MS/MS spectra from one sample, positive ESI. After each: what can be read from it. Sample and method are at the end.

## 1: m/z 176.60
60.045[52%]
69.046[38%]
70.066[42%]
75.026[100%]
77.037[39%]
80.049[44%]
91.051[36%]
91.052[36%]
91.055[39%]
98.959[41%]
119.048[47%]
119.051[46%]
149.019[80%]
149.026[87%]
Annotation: Not annotated. Observed at 915 s.

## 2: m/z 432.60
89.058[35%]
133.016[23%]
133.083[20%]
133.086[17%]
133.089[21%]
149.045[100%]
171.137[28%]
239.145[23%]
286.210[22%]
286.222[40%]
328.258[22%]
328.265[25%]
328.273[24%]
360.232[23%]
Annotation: Low-mass fragments fit 133.086 C6H13O3+. Possible markers: 133.086 (polyethylene glycol unit). Observed at 918 s.

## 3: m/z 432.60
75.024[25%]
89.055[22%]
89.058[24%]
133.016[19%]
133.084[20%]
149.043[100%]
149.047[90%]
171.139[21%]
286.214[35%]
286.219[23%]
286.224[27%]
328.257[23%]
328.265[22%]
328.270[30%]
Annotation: Unknown. Observed at 915 s.

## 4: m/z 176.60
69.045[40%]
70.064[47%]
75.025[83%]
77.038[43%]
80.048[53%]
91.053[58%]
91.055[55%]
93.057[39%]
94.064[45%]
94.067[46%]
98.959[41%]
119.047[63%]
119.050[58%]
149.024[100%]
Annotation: No confident match or formula. Observed at 917 s.

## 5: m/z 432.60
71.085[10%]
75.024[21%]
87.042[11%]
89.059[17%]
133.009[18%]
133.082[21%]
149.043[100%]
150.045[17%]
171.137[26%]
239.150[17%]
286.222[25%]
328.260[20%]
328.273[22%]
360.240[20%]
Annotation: Low-mass fragments fit 89.059 C4H9O2+, 71.085 C5H11+. Possible markers: 89.059 (polyethylene glycol unit). Observed at 917 s.

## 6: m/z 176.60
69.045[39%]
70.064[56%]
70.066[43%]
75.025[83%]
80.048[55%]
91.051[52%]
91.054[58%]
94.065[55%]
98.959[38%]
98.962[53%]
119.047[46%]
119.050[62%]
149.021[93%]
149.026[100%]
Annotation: Unassigned. Observed at 917 s.

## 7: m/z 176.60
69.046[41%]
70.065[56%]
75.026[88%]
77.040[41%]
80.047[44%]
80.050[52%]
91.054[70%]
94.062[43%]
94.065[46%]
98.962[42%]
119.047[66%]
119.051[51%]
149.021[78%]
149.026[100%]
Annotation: Unassigned. Observed at 916 s.

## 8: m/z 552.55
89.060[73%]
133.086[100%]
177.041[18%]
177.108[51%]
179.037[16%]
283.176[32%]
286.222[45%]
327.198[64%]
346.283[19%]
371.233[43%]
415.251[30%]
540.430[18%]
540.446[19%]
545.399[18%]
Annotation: Low-mass fragments fit 133.086 C6H13O3+, 89.060 C4H9O2+. Possible markers: 133.086 (polyethylene glycol unit), 89.060 (polyethylene glycol unit). Observed at 914 s.

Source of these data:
Method: in-house method, reversed-phase LC-HRMS
Run type: blank
Tags: Network
Accession: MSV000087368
